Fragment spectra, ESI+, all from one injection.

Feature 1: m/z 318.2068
s, 50-100%: 106.0644 [C7H8N+]. m, 15-50%: 316.3121. w, 0-15%: 316.1462; 301.1058; 298.1363; 290.6839; 284.0800; 280.0930; 255.1044; 156.0839; 148.0715; 143.0619; 141.0736; 131.0516; 121.0579; 107.0695; 105.0674; 104.0469.
Annotation: Best ion formula, uncertain: C19H28NO3+. Estimated probability 0.53. RT = 17.9 min

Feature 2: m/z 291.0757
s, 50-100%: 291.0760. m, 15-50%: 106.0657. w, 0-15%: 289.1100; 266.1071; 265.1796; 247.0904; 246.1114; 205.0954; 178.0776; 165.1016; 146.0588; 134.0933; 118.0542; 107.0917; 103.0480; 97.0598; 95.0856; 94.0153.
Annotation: Fragments with one fitting formula: 103.0480 C3H7N2O2+, 95.0856 C7H11+. No confident formula. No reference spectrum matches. RT = 17.7 min

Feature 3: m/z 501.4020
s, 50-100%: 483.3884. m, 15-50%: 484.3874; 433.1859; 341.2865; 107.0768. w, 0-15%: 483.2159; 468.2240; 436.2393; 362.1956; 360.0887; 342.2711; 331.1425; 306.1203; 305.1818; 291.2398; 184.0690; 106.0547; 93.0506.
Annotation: Best ion formula, uncertain: C31H53N2O3+. This ion alone may not settle the call. Much of the strong signal is not assigned to this ion. RT = 17.8 min

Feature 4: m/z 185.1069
s, 50-100%: 116.0616; 103.0522 [C8H7+ (C4H6N2 lost)]; 102.0481. m, 15-50%: 117.0566; 115.0547 [C9H7+ (C3H6N2 lost)]; 110.0168; 105.0640; 104.0422; 97.0052; 95.0713. w, 0-15%: 130.0605; 126.0356; 90.9328; 90.0728; 89.0318.
Annotation: Likely formula C12H12N2 ([M+H]+, ion C12H13N2+). Estimated probability 0.81. RT = 17.5 min.
Ranked candidates for C12H12N2 [M+H]+: 6-[(E)-2-phenylethenyl]-1,2-dihydropyrazine, C(=Cc1ccccc1)C1=CN=CCN1, p=0.09; 1-methyl-5,6-dihydroimidazo[5,1-a]isoquinoline, Cc1ncn2c1-c1ccccc1CC2, p=0.04; Withasomnine, c1ccc(-c2cnn3c2CCC3)cc1, p=0.04; 3-phenyl-4,5,6,6a-tetrahydrocyclopenta[c]pyrazole, c1ccc(C2=C3CCCC3N=N2)cc1, p=0.03; something else, p=0.80

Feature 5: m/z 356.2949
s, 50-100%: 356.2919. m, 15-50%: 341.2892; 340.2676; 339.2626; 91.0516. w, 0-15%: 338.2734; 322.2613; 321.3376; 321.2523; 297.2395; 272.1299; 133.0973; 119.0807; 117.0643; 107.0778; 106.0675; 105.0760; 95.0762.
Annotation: Best ion formula, uncertain: C24H38NO+. This ion alone may not settle the call. Much of the strong signal is not assigned to this ion. RT = 17.7 min

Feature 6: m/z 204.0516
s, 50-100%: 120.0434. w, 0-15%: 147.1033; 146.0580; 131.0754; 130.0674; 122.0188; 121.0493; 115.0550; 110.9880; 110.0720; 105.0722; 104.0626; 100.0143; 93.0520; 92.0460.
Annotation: Ranked ion formulas (unconfirmed): C7H10NO6+ (score 0.25, explains 64%). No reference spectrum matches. RT = 17.0 min

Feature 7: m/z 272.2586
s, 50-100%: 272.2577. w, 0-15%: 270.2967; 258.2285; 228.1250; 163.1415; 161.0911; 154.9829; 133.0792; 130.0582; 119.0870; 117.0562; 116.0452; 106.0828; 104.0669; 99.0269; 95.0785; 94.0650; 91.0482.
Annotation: No confident formula. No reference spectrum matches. RT = 16.9 min

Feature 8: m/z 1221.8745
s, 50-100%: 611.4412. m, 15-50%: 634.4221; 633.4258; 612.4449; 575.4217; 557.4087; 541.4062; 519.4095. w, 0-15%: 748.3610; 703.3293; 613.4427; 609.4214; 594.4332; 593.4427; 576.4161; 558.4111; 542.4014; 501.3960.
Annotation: Best ion formula, uncertain: C74H117N4O10+. This ion alone may not settle the call. Much of the strong signal is not assigned to this ion. RT = 17.9 min

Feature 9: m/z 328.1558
s, 50-100%: 328.1532 [precursor]; 310.1444 [C19H20NO3+ (H2O lost)]. m, 15-50%: 311.1439. w, 0-15%: 326.1655; 309.1357; 292.1324 [C19H18NO2+ (2 H2O lost)]; 282.1408; 273.1471; 272.1333; 254.1171 [C16H16NO2+ (C3H6O2 lost)]; 170.0635; 143.0858 [C11H11+ (C8H11NO4 lost)]; 125.0579 [C7H9O2+]; 117.0553; 116.0494; 105.0633; 95.0433; 91.0514.
Annotation: Likely formula C19H21NO4 ([M+H]+, ion C19H22NO4+). Estimated probability 0.81. RT = 17.0 min

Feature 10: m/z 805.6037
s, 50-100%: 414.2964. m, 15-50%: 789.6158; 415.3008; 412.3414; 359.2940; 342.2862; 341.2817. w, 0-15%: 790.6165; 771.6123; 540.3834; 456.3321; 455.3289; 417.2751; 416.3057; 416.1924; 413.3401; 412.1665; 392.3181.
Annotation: Likely formula C24H41NO3 ([2M+Na]+, ion C48H82N2NaO6+). Likely class: Steroids and steroid derivatives. This ion alone may not settle the call. Estimated probability 0.88. RT = 17.7 min

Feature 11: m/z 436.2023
s, 50-100%: 418.1932 [C28H24N3O+ (H2O lost)]. m, 15-50%: 436.2021 [precursor]; 419.1998; 307.1444; 279.1486 [C18H19N2O+ (C10H7NO lost)]; 130.0643 [C9H8N+]. w, 0-15%: 420.1947; 308.1464; 289.1341 [C19H17N2O+ (C9H9NO lost)]; 280.1516; 274.1119; 273.1086; 262.1425; 261.1384 [C18H17N2+ (C10H9NO2 lost)]; 158.0607; 142.0677; 132.0825; 131.0709.
Annotation: Best ion formula, uncertain: C28H26N3O2+. Estimated probability 0.69. RT = 17.5 min.
Ranked candidates for C28H25N3O2 [M+H]+: Cc1cc(CO)c2cccc(Cc3cccc(NC(=O)Cc4c[nH]c5ccccc45)c3)c2n1, p=0.16; something else, p=0.84

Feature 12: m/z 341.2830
s, 50-100%: 341.2842 [precursor]. w, 0-15%: 323.2762; 307.0691; 259.2039 [C18H27O+ (C6H10 lost)]; 255.2152; 145.0983; 133.0979; 131.0878; 129.0694 [C10H9+]; 121.1015 [C9H13+]; 119.0854 [C9H11+]; 117.0700 [C9H9+]; 109.0970; 107.0867 [C8H11+]; 106.0735; 105.0704 [C8H9+]; 95.0816; 91.0512.
Annotation: Best ion formula, uncertain: C24H37O+. This ion alone may not settle the call. Estimated probability 0.88. RT = 17.2 min

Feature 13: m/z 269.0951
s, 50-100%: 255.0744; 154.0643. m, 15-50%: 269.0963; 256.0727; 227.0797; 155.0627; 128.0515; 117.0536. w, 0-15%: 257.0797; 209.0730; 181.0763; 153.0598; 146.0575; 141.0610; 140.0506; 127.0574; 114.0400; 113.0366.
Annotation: Precursor loses C5H7NO3 to 140.0506. Fragments with one fitting formula: 117.0536 C5H9O3+. No confident formula. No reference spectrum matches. RT = 17.6 min

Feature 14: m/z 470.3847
s, 50-100%: 399.3264 [C27H43O2+ (H9NO3 lost)]; 381.3150 [C27H41O+ (H11NO4 lost)]. m, 15-50%: 418.3412; 417.3363 [C27H45O3+ (2 H2O + NH3 lost)]; 400.3347; 369.2325; 105.0689 [C8H9+]. w, 0-15%: 452.2108; 383.3274; 382.3130; 377.1927; 370.2276; 363.3077 [C20H43O5+ (C7H9N lost)]; 354.2146; 333.1511; 119.0828; 109.1037; 107.0851 [C8H11+].
Annotation: Best ion formula, uncertain: C27H52NO5+. Likely class: Steroids and steroid derivatives. Estimated probability 0.60. RT = 17.1 min.
Ranked candidates for C27H48O5 [M+NH4]+: 5beta-Bufol, CC(CCCC(C)(O)CO)C1CCC2C3C(O)CC4CC(O)CCC4(C)C3CC(O)C12C, p=0.15; 5b-Cholestane-3a,7a,12a,23R,25-pentol, CC(CC(O)CC(C)(C)O)C1CCC2C3C(O)CC4CC(O)CCC4(C)C3CC(O)C12C, p=0.10; CC(CO)CC(O)CC(C)C1CCC2C3C(O)CC4CC(O)CCC4(C)C3CC(O)C12C, p=0.03; something else, p=0.72

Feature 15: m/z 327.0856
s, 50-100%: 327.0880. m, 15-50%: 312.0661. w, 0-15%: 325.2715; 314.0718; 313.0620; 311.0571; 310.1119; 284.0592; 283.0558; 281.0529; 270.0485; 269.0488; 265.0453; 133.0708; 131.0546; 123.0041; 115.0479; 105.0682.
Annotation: Likely formula C18H14O6 ([M+H]+, ion C18H15O6+). RT = 17.2 min

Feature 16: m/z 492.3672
s, 50-100%: 456.3487 [C29H46NO3+ (2 H2O lost)]. m, 15-50%: 474.3635; 457.3510; 100.0741 [C5H10NO+]. w, 0-15%: 490.2649; 475.3583; 474.2094; 473.2086; 458.3576; 351.1815; 341.2871; 339.2742; 321.2397; 118.0820; 111.0971; 106.0641; 105.0758; 101.0645.
Annotation: Likely formula C29H49NO5 ([M+H]+, ion C29H50NO5+). Estimated probability 0.84. RT = 17.6 min.
Ranked candidates for C29H49NO5 [M+H]+: CC(CCC(=O)NCCCCC(=O)O)C1CCC2C3CC(O)C4CC(O)CCC4(C)C3CCC12C (in silico), p=0.06; Val-UDCA, CC(C)C(NC(=O)CCC(C)C1CCC2C3C(O)CC4CC(O)CCC4(C)C3CCC12C)C(=O)O, p=0.04; something else, p=0.90

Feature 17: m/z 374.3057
s, 50-100%: 356.2914 [C24H38NO+ (H2O lost)]. m, 15-50%: 357.2931; 355.2614; 341.2830; 339.2644 [C24H35O+ (H2O + NH3 lost)]; 105.0672. w, 0-15%: 372.2674; 359.2883; 358.2854; 340.2571; 338.2866; 321.2624; 255.1007; 133.0983; 129.0608; 111.0788 [C7H11O+]; 109.1016 [C8H13+]; 107.0813.
Annotation: Best ion formula, uncertain: C24H40NO2+. Estimated probability 0.83. RT = 17.7 min.
Ranked candidates: CC(CCC(N)=O)C1CCC2C3CC=C4CC(O)CCC4(C)C3CCC12C as [M+H]+, p=0.29; CC(CCC(N)=O)C1CCC2C3CCC4CC(O)CCC4(C)C3CC(O)C12C as [M+H-H2O]+, p=0.17; CC(CCC(=O)O)C1CCC2C3CCC4CC(N)CCC4(C)C3CC(O)C12C as [M+H-H2O]+, p=0.09; something else, p=0.45

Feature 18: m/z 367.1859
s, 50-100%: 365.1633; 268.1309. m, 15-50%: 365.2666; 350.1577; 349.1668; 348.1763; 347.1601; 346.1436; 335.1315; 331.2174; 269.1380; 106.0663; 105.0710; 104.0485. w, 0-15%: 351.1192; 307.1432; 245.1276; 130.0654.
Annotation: Precursor loses NH3 to 350.1577. No confident formula. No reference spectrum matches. RT = 17.0 min

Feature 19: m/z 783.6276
s, 50-100%: 392.3156 [C24H42NO3+]; 356.2962 [C24H38NO+]. m, 15-50%: 393.3200; 374.3058 [C24H40NO2+]; 357.2965; 339.2690 [C24H35O+]. w, 0-15%: 783.6372; 394.3255; 393.1855; 376.3104; 375.3086; 358.2961; 341.2728; 340.2650 [C23H34NO+]; 338.2635; 322.2606; 321.2557 [C24H33+]; 269.0850.
Annotation: Best ion formula, uncertain: C48H83N2O6+. Estimated probability 0.64. RT = 17.7 min

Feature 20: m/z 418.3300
s, 50-100%: 418.3303 [precursor]. m, 15-50%: 400.3210 [C26H42NO2+ (H2O lost)]; 382.3076 [C26H40NO+ (2 H2O lost)]. w, 0-15%: 401.3219; 401.2230; 385.3273; 384.3238; 383.3180; 358.3133; 341.2751; 323.2698 [C24H35+ (C2H9NO3 lost)]; 302.1098; 133.0929; 128.1040; 121.1011 [C9H13+]; 107.0872; 105.0694 [C8H9+]; 91.0558.
Annotation: Best ion formula, uncertain: C26H44NO3+. Estimated probability 0.83. RT = 17.4 min

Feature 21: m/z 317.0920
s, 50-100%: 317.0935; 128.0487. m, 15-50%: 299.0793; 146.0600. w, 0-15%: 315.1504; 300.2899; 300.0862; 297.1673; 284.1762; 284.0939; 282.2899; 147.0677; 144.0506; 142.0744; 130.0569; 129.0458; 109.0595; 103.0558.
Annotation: Precursor loses H2O to 299.0793. Ranked ion formulas (unconfirmed): C11H17N4O5S+ (score 0.11, explains 79%). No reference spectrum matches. RT = 17.5 min

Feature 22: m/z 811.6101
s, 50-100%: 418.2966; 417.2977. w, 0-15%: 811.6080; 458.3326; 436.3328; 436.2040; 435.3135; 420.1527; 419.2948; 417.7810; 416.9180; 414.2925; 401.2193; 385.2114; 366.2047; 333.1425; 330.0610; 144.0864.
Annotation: Likely formula C24H42O4 ([2M+Na]+, ion C48H84NaO8+). This ion alone may not settle the call. Estimated probability 0.89. RT = 17.5 min

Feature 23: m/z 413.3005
s, 50-100%: 413.3036 [precursor]. m, 15-50%: 341.2820 [C24H37O+ (C3H4O2 lost)]. w, 0-15%: 396.2964; 395.2871; 377.2878; 360.2921; 359.2937 [C24H39O2+ (C3H2O lost)]; 342.2856; 316.2310; 315.2343; 269.1894 [C19H25O+ (C8H16O2 lost)]; 157.1020 [C12H13+]; 145.1015 [C11H13+]; 117.0697 [C9H9+]; 107.0814; 105.0712; 95.0833 [C7H11+]; 91.0500.
Annotation: Best ion formula, uncertain: C27H41O3+. May be an in-source fragment. Estimated probability 0.88. RT = 17.9 min

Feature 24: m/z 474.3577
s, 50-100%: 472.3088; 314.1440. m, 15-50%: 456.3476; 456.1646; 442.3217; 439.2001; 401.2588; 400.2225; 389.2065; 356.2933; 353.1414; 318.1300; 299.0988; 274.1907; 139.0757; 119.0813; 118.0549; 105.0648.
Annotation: Ion formula C29H48NO4+; adduct and structure open. This ion alone may not settle the call. Much of the strong signal is not assigned to this ion. RT = 17.6 min

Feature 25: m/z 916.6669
s, 50-100%: 451.3273; 415.3047; 414.3011. m, 15-50%: 901.6405; 900.6287 [C51H86N3O10+ (CH4 lost)]; 472.3122; 470.2533; 468.3565; 452.3273; 450.3236; 432.3129; 416.3065; 340.2692. w, 0-15%: 902.6747; 471.2558; 469.3539; 433.3227; 339.2692 [C24H35O+].
Annotation: Best ion formula, uncertain: C52H90N3O10+. This ion alone may not settle the call. Estimated probability 0.87. RT = 16.9 min

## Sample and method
Species: Bacillus tequilensis
Mass spectrometer: micrOTOF-Q II
Preparation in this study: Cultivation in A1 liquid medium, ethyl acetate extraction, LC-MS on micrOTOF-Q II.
Strain: BRB-191
Method: micrOTOF-Q II
Extract: ethyl acetate
Medium: A1 liquid medium
Material: bacterial culture extract
Title: Marine Bacteria from Sao / Brazil
